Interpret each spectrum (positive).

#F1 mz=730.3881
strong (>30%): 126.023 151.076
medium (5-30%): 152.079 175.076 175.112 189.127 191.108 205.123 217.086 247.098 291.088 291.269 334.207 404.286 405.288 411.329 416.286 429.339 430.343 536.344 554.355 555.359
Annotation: C36H60NO12S+; most likely C36H59NO12S as [M+H]+. No structure assigned. Estimated probability 0.72. Eluted at 353 s.
Peak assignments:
- 416.286 = C22H42NO4S+
- 404.286 = C21H42NO4S+
- 334.207 = C16H32NO4S+
- 291.269 = C20H35O+
- 247.098 = C14H15O4+
- 217.086 = C13H13O3+
- 205.123 = C13H17O2+
- 191.108 = C12H15O2+
- 189.127 = C13H17O+
- 175.112 = C12H15O+
- 175.076 = C11H11O2+
- 151.076 = C9H11O2+
- 126.023 = C2H8NO3S+
Possible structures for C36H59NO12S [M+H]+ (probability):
- 17% Cc1c(OC2OC(C(=O)O)C(O)C(O)C2O)cc2c(c1C)OC(C)(CCCC(C)CCCC(C)CCCC(C)C(=O)NCCS(=O)(=O)O)CC2 (in silico)
- 83% something else

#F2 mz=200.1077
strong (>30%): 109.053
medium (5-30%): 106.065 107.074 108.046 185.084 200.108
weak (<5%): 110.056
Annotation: [M+H]+ of C13H13NO; a weak lead is 3-(4-methylanilino)phenol, Cc1ccc(Nc2cccc(O)c2)cc1 or something close to it. Likely class: Benzene and substituted derivatives. Estimated probability 0.51. Eluted at 306 s.
Peak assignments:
- 200.108 = precursor
- 108.046 = C6H6NO+ loss of C7H8
- 106.065 = C7H8N+ loss of C6H6O

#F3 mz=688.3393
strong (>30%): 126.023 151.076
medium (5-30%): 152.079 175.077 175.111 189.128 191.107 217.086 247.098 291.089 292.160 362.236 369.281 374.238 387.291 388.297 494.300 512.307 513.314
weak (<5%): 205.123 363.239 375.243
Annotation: Ion formula probably C33H54NO12S+. Estimated probability 0.67. Eluted at 319 s.
Peak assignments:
- 494.300 = C23H44NO10+ loss of C10H10O2S
- 374.238 = C19H36NO4S+
- 292.160 = C13H26NO4S+
- 247.098 = C14H15O4+
- 217.086 = C13H13O3+
- 191.107 = C12H15O2+
- 189.128 = C13H17O+
- 175.111 = C12H15O+
- 175.077 = C11H11O2+
- 151.076 = C9H11O2+
- 126.023 = C2H8NO3S+
Possible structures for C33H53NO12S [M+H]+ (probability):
- 11% Cc1c(OC2OC(C(=O)O)C(O)C(O)C2O)cc2c(c1C)OC(C)(CCCC(C)CCCC(C)CCC(=O)NCCS(=O)(=O)O)CC2 (in silico)
- 89% something else

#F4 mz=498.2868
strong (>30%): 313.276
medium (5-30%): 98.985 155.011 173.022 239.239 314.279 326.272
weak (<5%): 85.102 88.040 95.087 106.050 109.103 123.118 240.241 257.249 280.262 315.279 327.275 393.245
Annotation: Likely the lipid LPS 16:0 (C22H44NO9P, [M+H]+). Estimated probability 0.76. Eluted at 380 s.
Peak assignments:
- 326.272 = C19H36NO3+ loss of C3H9O6P
- 313.276 = C19H37O3+ loss of C3H8NO6P
- 239.239 = C16H31O+
- 173.022 = C3H10O6P+
- 155.011 = C3H8O5P+
- 98.985 = H4O4P+
- 88.040 = C3H6NO2+

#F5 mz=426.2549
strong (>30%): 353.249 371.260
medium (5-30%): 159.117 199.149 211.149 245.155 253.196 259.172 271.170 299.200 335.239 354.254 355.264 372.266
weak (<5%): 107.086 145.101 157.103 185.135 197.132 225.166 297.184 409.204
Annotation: Ion formula probably C19H40NO7S+. This spectrum alone may not be enough to confirm it. Some main peaks are unassigned, so the spectrum may be mixed. Eluted at 305 s.

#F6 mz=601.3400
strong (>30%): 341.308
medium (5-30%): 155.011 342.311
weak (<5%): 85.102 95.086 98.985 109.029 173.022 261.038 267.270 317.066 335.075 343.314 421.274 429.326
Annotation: Likely the lipid LPI 18:0 (C27H53O12P, [M+H]+). Estimated probability 0.78. Eluted at 412 s.
Peak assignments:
- 341.308 = C21H41O3+
- 155.011 = C3H8O5P+
- 98.985 = H4O4P+

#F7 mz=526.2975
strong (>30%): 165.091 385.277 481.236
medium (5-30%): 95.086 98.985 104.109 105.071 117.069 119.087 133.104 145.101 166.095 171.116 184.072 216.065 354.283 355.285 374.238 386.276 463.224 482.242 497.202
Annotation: Composition C27H45NO7P+; not identified further. A better scan would help confirm this. Estimated probability 0.96. Eluted at 377 s.
Peak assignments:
- 481.236 = C25H38O7P+ loss of C2H7N
- 463.224 = C25H36O6P+ loss of C2H9NO
- 385.277 = C25H37O3+ loss of C2H8NO4P
- 354.283 = C24H36NO+ loss of C3H9O6P
- 184.072 = C5H15NO4P+
- 171.116 = C13H15+
- 165.091 = C10H13O2+
- 145.101 = C11H13+
- 119.087 = C9H11+
- 117.069 = C9H9+
- 105.071 = C8H9+
- 104.109 = C5H14NO+
- 98.985 = H4O4P+
- 95.086 = C7H11+

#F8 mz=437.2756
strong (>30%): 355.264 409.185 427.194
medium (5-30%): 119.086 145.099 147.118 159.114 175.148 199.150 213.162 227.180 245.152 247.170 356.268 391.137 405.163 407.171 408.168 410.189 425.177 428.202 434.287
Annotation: Fragments with one fitting formula: 147.118 C11H15+, 119.086 C9H11+. Eluted at 315 s.

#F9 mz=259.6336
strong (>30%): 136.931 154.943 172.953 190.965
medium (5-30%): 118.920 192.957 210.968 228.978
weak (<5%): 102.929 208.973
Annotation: Reads as inorganic or metal-containing ion. Estimated probability 0.80. Eluted at 398 s.

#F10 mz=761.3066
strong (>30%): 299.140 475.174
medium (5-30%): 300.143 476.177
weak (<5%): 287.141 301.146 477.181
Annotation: [M+H]+ of C39H44N4O12; a weak lead is Bilirubin glucuronide, C=CC1=C(C)C(=Cc2[nH]c(Cc3[nH]c(C=C4NC(=O)C(C)=C4C=C)c(C)c3CCC(=O)O)c(CCC(=O)OC3OC(C(=O)O)C(O)C(O)C3O)c2C)NC1=O or something close to it. Estimated probability 0.53. Eluted at 327 s.
Peak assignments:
- 299.140 = C17H19N2O3+
Possible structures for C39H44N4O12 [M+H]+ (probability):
- 23% Bilirubin glucuronide, C=CC1=C(C)C(=Cc2[nH]c(Cc3[nH]c(C=C4NC(=O)C(C)=C4C=C)c(C)c3CCC(=O)O)c(CCC(=O)OC3OC(C(=O)O)C(O)C(O)C3O)c2C)NC1=O
- 21% mono(glucosyluronic acid)bilirubin, C=CC1=C(C)C(=Cc2[nH]c(Cc3[nH]c(C=C4NC(=O)C(C)=C4C=C)c(C)c3CCC(=O)OC3OC(C(=O)O)C(O)C(O)C3O)c(CCC(=O)O)c2C)NC1=O
- 3% C=CC1=C(C)C(=Cc2[nH]c(Cc3[nH]c(C=C4NC(=O)C(C)=C4C=C)c(C)c3CCC(=O)O)c(CCC(=O)OC3C(O)C(O)OC(C(=O)O)C3O)c2C)NC1=O
- 3% C=CC1=C(C)C(=Cc2[nH]c(Cc3[nH]c(C=C4NC(=O)C(C)=C4C=C)c(C)c3CCC(=O)O)c(CCC(=O)OC3C(O)OC(C(=O)O)C(O)C3O)c2C)NC1=O
- 50% something else

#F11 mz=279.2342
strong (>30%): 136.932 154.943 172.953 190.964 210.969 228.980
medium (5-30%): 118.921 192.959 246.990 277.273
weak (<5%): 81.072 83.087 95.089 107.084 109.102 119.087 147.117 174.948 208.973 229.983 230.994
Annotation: Reads as inorganic or metal-containing ion. Estimated probability 0.80. Eluted at 396 s.

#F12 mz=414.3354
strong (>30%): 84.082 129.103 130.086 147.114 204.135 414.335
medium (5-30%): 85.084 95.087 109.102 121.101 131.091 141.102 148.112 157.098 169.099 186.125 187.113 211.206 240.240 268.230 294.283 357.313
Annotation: C22H44N3O4+; most likely C22H43N3O4 as [M+H]+. No structure assigned. Estimated probability 0.90. Eluted at 337 s.
Peak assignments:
- 414.335 = precursor
- 357.313 = C20H41N2O3+ loss of C2H3NO
- 294.283 = C19H36NO+ loss of C3H8N2O3
- 268.230 = C16H30NO2+ loss of C6H14N2O2
- 211.206 = C14H27O+
- 204.135 = C8H18N3O3+
- 187.113 = C13H15O+
- 186.125 = C8H16N3O2+
- 157.098 = C7H13N2O2+
- 148.112 = C10H14N+
- 147.114 = C6H15N2O2+
- 141.102 = C7H13N2O+
- 130.086 = C6H12NO2+
- 129.103 = C6H13N2O+
- 121.101 = C9H13+
- 109.102 = C8H13+
- 84.082 = C5H10N+
Possible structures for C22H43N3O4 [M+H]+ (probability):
- 8% CCCCCCCCCCCCCC(=O)NCCCCC(NC(=O)CN)C(=O)O (in silico)
- 7% CCCCCCCCCCCCCC(=O)NCC(=O)NC(CCCCN)C(=O)O (in silico)
- 85% something else

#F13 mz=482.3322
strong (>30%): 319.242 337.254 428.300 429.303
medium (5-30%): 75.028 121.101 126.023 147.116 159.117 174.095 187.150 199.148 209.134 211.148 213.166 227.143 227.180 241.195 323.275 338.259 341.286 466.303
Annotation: Tentatively CSCCNC(=O)CCC(C)C1CCC2C3C(O)CC4CC(O)CCC4(C)C3CC(O)C12C (C27H47NO4S, [M+H]+). Likely class: Steroids and steroid derivatives. Estimated probability 0.50. Eluted at 324 s.
Peak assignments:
- 466.303 = C26H44NO4S+ loss of CH4
- 428.300 = C27H42NOS+ loss of 3 H2O
- 323.275 = C24H35+ loss of C3H13NO4S
- 319.242 = C24H31+ loss of C3H17NO4S
- 241.195 = C18H25+
- 227.180 = C17H23+
- 227.143 = C16H19O+
- 213.166 = C16H21+
- 211.148 = C16H19+
- 209.134 = C16H17+
- 199.148 = C15H19+
- 187.150 = C11H23S+
- 174.095 = C8H16NOS+
- 159.117 = C12H15+
- 147.116 = C11H15+
- 126.023 = C2H8NO3S+
- 121.101 = C9H13+
Possible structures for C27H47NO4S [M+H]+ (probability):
- 50% CSCCNC(=O)CCC(C)C1CCC2C3C(O)CC4CC(O)CCC4(C)C3CC(O)C12C
- 9% CSCCNC(=O)CCC(C)C1CCC2C3C(O)C(O)C4CC(O)CCC4(C)C3CCC12C
- 41% something else

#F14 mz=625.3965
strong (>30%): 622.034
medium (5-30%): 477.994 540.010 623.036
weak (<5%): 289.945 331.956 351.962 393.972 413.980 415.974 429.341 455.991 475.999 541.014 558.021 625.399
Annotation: Ion formula probably C34H57O10+. This spectrum alone may not be enough to confirm it. Some main peaks are unassigned, so the spectrum may be mixed. Eluted at 404 s.

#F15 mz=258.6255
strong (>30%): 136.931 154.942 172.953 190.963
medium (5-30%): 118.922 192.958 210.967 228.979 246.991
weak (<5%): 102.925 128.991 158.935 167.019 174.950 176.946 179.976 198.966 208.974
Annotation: Reads as inorganic or metal-containing ion. Estimated probability 0.80. Eluted at 374 s.

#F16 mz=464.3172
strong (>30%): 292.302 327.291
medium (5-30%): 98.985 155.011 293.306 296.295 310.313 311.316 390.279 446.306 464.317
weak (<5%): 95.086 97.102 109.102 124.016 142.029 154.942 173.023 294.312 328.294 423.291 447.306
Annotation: Tentatively the lipid LPE O-18:2 (C23H46NO6P, [M+H]+). Estimated probability 0.55. Eluted at 405 s.
Peak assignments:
- 464.317 = precursor
- 446.306 = C23H45NO5P+ loss of H2O
- 390.279 = C20H41NO4P+ loss of C3H6O2
- 327.291 = C20H39O3+ loss of C3H8NO3P
- 310.313 = C20H40NO+ loss of C3H7O5P
- 296.295 = C19H38NO+ loss of C4H9O5P
- 292.302 = C20H38N+ loss of C3H9O6P
- 155.011 = C3H8O5P+
- 98.985 = H4O4P+

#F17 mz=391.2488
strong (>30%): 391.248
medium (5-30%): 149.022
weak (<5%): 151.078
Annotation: Tentatively the lipid MG 18:3;O (C21H36O5, [M+Na]+). This ion alone may not settle the call. Estimated probability 0.65. Eluted at 385 s.
Peak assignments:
- 391.248 = precursor
- 149.022 = C6H6NaO3+

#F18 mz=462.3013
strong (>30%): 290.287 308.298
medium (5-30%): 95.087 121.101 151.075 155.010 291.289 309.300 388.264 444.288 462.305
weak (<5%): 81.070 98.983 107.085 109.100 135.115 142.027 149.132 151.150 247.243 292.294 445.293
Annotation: Likely the lipid LPE O-18:3 (C23H44NO6P, [M+H]+). Estimated probability 0.85. Eluted at 385 s.
Peak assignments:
- 462.305 = precursor
- 444.288 = C23H43NO5P+ loss of H2O
- 388.264 = C20H39NO4P+ loss of C3H6O2
- 308.298 = C20H38NO+ loss of C3H7O5P
- 290.287 = C20H36N+ loss of C3H9O6P
- 155.010 = C3H8O5P+
- 151.075 = C9H11O2+
- 121.101 = C9H13+

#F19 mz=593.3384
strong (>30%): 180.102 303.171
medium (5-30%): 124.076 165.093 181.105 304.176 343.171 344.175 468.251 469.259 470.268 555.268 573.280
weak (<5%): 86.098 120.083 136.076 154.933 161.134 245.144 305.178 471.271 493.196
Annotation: Tentatively Urobilinogen, CCC1=C(C)C(Cc2[nH]c(Cc3[nH]c(CC4NC(=O)C(C)=C4CC)c(C)c3CCC(=O)O)c(CCC(=O)O)c2C)NC1=O (C33H44N4O6, [M+H]+). Estimated probability 0.63. Eluted at 319 s.
Peak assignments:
- 469.259 = C28H37O6+ loss of C5H8N4
- 344.175 = C22H22N3O+
- 343.171 = C24H23O2+
- 303.171 = C17H23N2O3+
- 180.102 = C10H14NO2+
- 165.093 = C10H13O2+
- 124.076 = C7H10NO+
Possible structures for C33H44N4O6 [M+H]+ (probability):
- 63% Urobilinogen, CCC1=C(C)C(Cc2[nH]c(Cc3[nH]c(CC4NC(=O)C(C)=C4CC)c(C)c3CCC(=O)O)c(CCC(=O)O)c2C)NC1=O
- 6% CCC1=C(C)C(Cc2[nH]c(Cc3[nH]c(CC4NC(=O)C(CC)=C4C)c(C)c3CCC(=O)O)c(CCC(=O)O)c2C)NC1=O
- 31% something else

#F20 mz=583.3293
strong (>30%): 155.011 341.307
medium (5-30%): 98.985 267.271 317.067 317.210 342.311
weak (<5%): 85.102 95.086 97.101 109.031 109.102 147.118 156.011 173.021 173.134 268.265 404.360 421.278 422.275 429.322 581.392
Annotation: Likely the lipid LPI 18:0 (C27H53O12P, [M+H-H2O]+). Estimated probability 0.78. Eluted at 412 s.
Peak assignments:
- 421.278 = C21H41O8+ loss of C6H11O3P
- 341.307 = C21H41O3+
- 317.210 = C20H29O3+
- 267.271 = C18H35O+
- 155.011 = C3H8O5P+
- 98.985 = H4O4P+
- 95.086 = C7H11+

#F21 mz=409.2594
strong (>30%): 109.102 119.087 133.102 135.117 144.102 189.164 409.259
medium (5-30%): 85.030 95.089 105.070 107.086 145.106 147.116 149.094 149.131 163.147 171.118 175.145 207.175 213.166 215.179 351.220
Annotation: Ion formula probably C23H37O6+. A better scan would help confirm this. Estimated probability 0.72. Eluted at 332 s.
Peak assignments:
- 409.259 = precursor
- 351.220 = C20H31O5+ loss of C3H6O
- 215.179 = C16H23+ loss of C7H14O6
- 213.166 = C16H21+ loss of C7H16O6
- 207.175 = C14H23O+
- 189.164 = C14H21+
- 171.118 = C13H15+
- 163.147 = C12H19+
- 135.117 = C10H15+
- 133.102 = C10H13+
- 119.087 = C9H11+
- 109.102 = C8H13+
- 107.086 = C8H11+
- 105.070 = C8H9+
- 85.030 = C4H5O2+

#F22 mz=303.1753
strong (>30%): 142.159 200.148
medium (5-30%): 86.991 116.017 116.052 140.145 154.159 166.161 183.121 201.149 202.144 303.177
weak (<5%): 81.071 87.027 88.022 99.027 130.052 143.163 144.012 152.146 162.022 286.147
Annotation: [M+H]+ of C14H26N2O3S; probably 2-[(2-octyl-1,3-thiazolidine-4-carbonyl)amino]acetic acid, CCCCCCCCC1NC(C(=O)NCC(=O)O)CS1 or a near isomer. Estimated probability 0.71. Eluted at 307 s.
Peak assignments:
- 303.177 = precursor
- 286.147 = C14H24NO3S+ loss of NH3
- 202.144 = C10H20NO3+ loss of C4H7NS
- 201.149 = C11H21O3+ loss of C3H6N2S
- 200.148 = C11H22NS+ loss of C3H5NO3
- 183.121 = C11H19S+ loss of C3H8N2O3
- 166.161 = C11H20N+ loss of C3H7NO3S
- 162.022 = C5H8NO3S+ loss of C9H19N
- 154.159 = C10H20N+ loss of C4H7NO3S
- 144.012 = C5H6NO2S+ loss of C9H21NO
- 142.159 = C9H20N+ loss of C5H7NO3S
- 140.145 = C9H18N+ loss of C5H9NO3S
- 130.052 = C5H8NO3+ loss of C9H19NS
- 116.052 = C5H10NS+ loss of C9H17NO3
- 116.017 = C4H6NOS+ loss of C10H21NO2
- 99.027 = C5H7S+
- 87.027 = C4H7S+
- 86.991 = C3H3OS+
- 81.071 = C6H9+
Possible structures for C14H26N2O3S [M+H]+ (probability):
- 71% 2-[(2-octyl-1,3-thiazolidine-4-carbonyl)amino]acetic acid, CCCCCCCCC1NC(C(=O)NCC(=O)O)CS1
- 29% something else

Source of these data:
Species: Mus musculus
Mass spectrometer: impact
Method: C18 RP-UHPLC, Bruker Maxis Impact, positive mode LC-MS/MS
Tags: GNPS, Metabolomics, mus musculus
Repository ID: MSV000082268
